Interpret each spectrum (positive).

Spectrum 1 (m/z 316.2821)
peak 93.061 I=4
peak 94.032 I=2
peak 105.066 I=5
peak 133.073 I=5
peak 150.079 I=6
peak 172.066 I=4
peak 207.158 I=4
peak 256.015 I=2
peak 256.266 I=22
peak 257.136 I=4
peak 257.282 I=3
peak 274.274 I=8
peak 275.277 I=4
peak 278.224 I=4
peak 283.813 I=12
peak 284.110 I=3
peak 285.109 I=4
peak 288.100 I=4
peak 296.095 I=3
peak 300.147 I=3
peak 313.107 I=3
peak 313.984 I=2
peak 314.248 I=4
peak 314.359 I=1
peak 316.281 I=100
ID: Tentative composition C18H38NO3+. A better scan would help confirm this. RT = 975 s

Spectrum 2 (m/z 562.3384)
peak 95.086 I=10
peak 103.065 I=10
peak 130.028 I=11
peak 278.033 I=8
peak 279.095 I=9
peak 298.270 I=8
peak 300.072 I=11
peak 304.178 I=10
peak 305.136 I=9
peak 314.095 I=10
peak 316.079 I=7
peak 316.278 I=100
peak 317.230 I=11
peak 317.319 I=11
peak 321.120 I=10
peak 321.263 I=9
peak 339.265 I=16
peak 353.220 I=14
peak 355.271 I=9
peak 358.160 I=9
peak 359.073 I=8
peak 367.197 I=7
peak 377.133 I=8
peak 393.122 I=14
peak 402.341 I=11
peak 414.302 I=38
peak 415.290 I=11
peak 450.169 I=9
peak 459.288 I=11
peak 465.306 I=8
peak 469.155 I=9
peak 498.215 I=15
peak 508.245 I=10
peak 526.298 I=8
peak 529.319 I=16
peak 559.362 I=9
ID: Tentative formulas, best first: C31H48NO8+ (78% of fragment height). Small ions: 95.086 C7H11+. RT = 1082 s

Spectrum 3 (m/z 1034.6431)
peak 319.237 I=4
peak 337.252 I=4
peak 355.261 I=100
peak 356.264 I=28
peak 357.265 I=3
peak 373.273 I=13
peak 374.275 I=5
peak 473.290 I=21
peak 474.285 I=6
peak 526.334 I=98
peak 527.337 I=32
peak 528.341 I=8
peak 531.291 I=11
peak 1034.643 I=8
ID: Tentative composition C56H92NO16+. Some main peaks are unassigned, so the spectrum may be mixed. RT = 1088 s

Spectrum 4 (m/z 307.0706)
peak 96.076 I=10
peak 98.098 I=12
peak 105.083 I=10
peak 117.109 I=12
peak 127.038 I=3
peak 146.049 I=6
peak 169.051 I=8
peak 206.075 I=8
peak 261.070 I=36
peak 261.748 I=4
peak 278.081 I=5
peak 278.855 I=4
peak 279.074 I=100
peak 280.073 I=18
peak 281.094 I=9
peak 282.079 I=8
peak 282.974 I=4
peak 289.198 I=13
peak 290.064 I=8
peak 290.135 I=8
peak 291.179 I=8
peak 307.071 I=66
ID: Precursor loses CO to 279.074. Small ions: 98.098 C6H12N+. RT = 960 s

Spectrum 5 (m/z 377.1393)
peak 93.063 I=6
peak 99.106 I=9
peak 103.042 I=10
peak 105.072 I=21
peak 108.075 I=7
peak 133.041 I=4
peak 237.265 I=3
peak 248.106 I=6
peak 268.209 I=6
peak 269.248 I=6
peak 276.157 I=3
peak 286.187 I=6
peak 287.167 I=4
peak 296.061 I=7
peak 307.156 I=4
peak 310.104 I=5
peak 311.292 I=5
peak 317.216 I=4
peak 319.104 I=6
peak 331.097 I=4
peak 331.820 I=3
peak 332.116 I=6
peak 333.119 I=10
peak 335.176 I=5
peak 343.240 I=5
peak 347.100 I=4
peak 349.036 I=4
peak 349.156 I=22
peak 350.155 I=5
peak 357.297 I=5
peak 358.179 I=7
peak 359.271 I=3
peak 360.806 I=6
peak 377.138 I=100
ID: Precursor loses CH3NO to 332.116, C2H6O to 331.097. RT = 1067 s

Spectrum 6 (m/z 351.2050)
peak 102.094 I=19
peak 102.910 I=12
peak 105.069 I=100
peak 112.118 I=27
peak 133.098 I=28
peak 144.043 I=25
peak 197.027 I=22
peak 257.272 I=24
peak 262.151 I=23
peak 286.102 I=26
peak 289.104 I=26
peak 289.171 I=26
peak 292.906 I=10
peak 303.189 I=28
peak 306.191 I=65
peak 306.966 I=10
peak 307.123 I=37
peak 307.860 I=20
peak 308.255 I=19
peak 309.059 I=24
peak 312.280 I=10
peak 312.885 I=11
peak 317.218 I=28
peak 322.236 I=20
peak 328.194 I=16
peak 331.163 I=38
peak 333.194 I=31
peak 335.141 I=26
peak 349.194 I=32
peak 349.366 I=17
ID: Precursor loses H2O to 333.194, H2S to 317.218. RT = 1079 s

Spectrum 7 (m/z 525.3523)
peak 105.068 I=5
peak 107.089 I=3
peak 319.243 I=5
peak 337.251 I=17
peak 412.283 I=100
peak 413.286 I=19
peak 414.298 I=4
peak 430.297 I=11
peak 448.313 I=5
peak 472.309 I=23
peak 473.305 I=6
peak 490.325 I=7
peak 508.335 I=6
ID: Ion C28H49N2O7+, likely [M+NH4]+ of C28H45NO7; structure open. Class: Steroids and steroid derivatives. RT = 1015 s.
Assigned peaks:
  472.309 C28H42NO5+
  430.297 C26H40NO4+
  414.298 C26H40NO3+
  412.283 C26H38NO3+
  319.243 C17H35O5+
  105.068 C8H9+
Candidates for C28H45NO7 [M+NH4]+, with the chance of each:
  CC(=O)OC1CCC2(C)C(C1)CC(O)C1C2CC(O)C2(C)C(C(C)CCC(=O)NCC(=O)O)CCC12 (in silico): 9%
  CC(=O)OC1CC2C(C(O)CC3CC(O)CCC32C)C2CCC(C(C)CCC(=O)NCC(=O)O)C12C (in silico): 4%
  CC(=O)OC1CC2CC(O)CCC2(C)C2CC(O)C3(C)C(C(C)CCC(=O)NCC(=O)O)CCC3C12 (in silico): 4%
  none of these: 83%

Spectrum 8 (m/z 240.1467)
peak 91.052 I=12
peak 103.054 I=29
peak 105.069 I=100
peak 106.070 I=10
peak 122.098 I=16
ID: Small ions: 122.098 C8H12N+. RT = 985 s

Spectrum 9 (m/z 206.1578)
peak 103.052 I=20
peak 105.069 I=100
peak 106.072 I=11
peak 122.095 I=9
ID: Tentative formulas, best first: C10H24NOS+ (58% of fragment height). The first would be C10H23NOS as [M+H]+. RT = 1000 s

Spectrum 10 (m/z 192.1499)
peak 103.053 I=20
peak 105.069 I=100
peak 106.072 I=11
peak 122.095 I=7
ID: Tentative formulas, best first: C11H18N3+ (78% of fragment height). The first would be C11H17N3 as [M+H]+. Under C11H18N3+: assigned ions: 122.095 C8H12N+, 105.069 C8H9+, 103.053 C8H7+. RT = 1095 s

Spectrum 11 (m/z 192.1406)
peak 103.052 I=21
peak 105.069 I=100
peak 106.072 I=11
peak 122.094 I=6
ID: Tentative formulas, best first: C12H18NO+ (77% of fragment height). RT = 955 s

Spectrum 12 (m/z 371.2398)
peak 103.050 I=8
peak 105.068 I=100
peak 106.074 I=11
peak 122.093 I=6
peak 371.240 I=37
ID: Unassigned. RT = 1052 s

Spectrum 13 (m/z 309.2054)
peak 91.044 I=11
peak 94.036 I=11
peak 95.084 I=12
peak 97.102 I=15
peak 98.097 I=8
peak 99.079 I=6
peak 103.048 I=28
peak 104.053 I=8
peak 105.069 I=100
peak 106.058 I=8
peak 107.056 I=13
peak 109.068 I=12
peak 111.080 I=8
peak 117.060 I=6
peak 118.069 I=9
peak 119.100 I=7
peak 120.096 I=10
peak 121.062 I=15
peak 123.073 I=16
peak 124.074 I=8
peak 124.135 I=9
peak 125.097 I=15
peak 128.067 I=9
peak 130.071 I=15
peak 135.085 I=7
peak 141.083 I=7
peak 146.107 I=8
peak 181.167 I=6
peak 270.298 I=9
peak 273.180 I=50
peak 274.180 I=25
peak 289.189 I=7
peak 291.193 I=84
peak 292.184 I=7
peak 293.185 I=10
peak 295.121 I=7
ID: Precursor loses H2O to 291.193. Small ions: 103.048 C3H7N2O2+, 98.097 C6H12N+, 97.102 C7H13+. RT = 1058 s

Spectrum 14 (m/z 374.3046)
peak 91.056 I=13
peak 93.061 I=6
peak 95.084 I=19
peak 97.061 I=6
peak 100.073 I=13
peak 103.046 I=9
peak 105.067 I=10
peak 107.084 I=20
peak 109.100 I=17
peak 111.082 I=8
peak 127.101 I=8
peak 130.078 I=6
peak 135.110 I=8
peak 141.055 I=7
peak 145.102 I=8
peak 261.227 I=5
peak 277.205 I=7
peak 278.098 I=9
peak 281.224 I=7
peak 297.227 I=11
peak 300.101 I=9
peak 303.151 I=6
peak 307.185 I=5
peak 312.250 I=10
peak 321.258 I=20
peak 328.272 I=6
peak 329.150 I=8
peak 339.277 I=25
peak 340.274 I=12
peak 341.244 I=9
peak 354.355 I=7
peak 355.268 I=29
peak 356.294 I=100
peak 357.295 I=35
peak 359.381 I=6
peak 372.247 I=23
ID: Tentative composition C24H40NO2+. RT = 1061 s.
Assigned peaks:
  356.294 C24H38NO+
  321.258 C24H33+
  281.224 C21H29+
  145.102 C11H13+
  109.100 C8H13+
  107.084 C8H11+
  95.084 C7H11+

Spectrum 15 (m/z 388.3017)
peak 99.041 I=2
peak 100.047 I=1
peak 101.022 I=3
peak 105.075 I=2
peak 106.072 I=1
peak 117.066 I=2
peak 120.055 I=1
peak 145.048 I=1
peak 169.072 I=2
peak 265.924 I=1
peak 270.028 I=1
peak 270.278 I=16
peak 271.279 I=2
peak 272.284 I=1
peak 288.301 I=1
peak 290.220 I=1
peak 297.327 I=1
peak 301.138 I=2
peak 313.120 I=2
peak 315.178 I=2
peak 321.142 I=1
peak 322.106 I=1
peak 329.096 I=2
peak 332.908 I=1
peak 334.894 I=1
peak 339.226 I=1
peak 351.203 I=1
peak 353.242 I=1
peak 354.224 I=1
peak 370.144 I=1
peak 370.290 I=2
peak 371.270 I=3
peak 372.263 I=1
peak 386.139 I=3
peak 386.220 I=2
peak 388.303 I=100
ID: Tentative formulas, best first: C21H42NO5+ (33% of fragment height). Precursor loses H2O to 370.290. RT = 958 s

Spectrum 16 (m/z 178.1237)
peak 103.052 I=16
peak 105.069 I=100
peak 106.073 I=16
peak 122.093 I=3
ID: Tentative formulas, best first: C11H16NO+ (44% of fragment height). RT = 973 s

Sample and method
Species: Bacteria (unidentified marine isolate)
MS platform: micrOTOF-Q II
Preparation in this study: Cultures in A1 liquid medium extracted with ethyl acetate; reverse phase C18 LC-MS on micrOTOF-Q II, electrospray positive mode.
Sample: extract: ethyl acetate; medium: A1 liquid medium; material: bacterial culture extract; insecticidal activity class: C; method: C18 reverse phase, ESI positive, micrOTOF-Q II
Project: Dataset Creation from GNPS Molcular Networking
